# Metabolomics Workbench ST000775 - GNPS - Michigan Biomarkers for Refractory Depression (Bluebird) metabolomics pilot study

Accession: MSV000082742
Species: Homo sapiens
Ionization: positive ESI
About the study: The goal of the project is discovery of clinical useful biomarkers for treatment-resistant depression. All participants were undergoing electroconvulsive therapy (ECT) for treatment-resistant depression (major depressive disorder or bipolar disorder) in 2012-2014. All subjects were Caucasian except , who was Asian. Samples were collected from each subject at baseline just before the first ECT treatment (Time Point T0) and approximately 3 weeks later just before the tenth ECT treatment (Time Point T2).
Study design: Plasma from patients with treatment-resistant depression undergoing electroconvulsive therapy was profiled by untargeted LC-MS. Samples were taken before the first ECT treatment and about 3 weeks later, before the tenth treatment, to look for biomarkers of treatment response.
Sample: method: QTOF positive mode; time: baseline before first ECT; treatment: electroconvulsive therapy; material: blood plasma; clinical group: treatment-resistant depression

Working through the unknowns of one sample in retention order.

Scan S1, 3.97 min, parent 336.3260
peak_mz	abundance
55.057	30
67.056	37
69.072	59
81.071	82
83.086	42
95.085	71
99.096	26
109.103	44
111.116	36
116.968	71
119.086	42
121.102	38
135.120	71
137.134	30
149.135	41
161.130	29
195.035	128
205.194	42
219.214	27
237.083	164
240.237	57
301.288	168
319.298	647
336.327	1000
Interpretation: Best ion formula, uncertain: C22H42NO+.
Assigned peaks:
  83.086 = C6H11+
  95.085 = C7H11+
  109.103 = C8H13+
  111.116 = C8H15+
  119.086 = C9H11+
  121.102 = C9H13+
  137.134 = C10H17+ (loss of C12H25NO)
  205.194 = C15H25+ (loss of C7H17NO)
  301.288 = C22H37+ (loss of H2O + NH3)
  319.298 = C22H39O+ (loss of NH3)
  336.327 = precursor

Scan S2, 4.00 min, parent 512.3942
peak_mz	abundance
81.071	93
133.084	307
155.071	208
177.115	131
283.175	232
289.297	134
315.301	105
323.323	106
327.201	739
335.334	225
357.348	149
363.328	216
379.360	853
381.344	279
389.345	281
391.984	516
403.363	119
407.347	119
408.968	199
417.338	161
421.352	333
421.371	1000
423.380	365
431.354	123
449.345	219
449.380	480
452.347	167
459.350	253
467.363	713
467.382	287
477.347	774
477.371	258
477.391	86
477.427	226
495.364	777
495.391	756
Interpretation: The ion is C29H54NO6+. A better scan would help confirm this.

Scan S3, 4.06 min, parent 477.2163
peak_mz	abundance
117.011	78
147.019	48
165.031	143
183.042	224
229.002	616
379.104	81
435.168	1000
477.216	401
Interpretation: Best ion formula, uncertain: C22H39O7P2+. Class: Benzene and substituted derivatives.
Assigned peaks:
  165.031 = C5H10O4P+
  229.002 = C5H11O6P2+
  435.168 = C19H33O7P2+ (loss of C3H6)
  477.216 = precursor

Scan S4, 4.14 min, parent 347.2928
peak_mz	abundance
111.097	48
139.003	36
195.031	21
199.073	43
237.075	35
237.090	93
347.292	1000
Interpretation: The ion is C21H40NaO2+. Another ion of the same compound would help confirm this.

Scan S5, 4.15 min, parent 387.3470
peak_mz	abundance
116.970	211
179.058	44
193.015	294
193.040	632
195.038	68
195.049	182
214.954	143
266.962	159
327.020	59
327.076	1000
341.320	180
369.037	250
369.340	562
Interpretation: The ion is C23H47O4+. A better scan would help confirm this.

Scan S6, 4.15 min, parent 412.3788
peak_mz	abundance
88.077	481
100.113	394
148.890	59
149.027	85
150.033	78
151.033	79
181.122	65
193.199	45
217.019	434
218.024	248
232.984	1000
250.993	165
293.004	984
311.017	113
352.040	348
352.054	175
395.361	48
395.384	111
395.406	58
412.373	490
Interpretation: The ion is C25H50NO3+. Another ion of the same compound would help confirm this. Much of the strong signal is not assigned to this ion.

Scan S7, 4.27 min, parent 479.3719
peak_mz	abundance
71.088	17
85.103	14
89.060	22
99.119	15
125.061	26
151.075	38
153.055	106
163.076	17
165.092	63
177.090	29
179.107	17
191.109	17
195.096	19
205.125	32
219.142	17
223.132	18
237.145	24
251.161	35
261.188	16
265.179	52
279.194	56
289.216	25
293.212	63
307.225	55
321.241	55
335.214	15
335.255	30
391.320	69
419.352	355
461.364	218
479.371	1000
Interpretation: Likely formula C29H50O5 ([M+H]+, ion C29H51O5+).
Assigned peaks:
  125.061 = C7H9O2+
  151.075 = C9H11O2+
  153.055 = C8H9O3+
  163.076 = C10H11O2+
  165.092 = C10H13O2+
  177.090 = C11H13O2+
  179.107 = C11H15O2+
  223.132 = C13H19O3+
  265.179 = C16H25O3+
  279.194 = C17H27O3+
  289.216 = C19H29O2+ (loss of C10H22O3)
  293.212 = C18H29O3+ (loss of C11H22O2)
  391.320 = C25H43O3+ (loss of C4H8O2)
  419.352 = C27H47O3+ (loss of C2H4O2)
  461.364 = C29H49O4+ (loss of H2O)
  479.371 = precursor

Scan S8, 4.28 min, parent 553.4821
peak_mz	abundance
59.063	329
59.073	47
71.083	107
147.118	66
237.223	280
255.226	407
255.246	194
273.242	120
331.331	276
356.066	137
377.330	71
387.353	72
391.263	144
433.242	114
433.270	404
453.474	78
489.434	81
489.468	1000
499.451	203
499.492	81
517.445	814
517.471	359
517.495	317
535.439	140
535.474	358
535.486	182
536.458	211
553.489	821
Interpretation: Neutral losses: NH3 to 536.458, H2O to 535.474, 3 H2O to 499.451, CH2O2 + H2O to 489.468. Fragments with one fitting formula: 147.118 C11H15+.
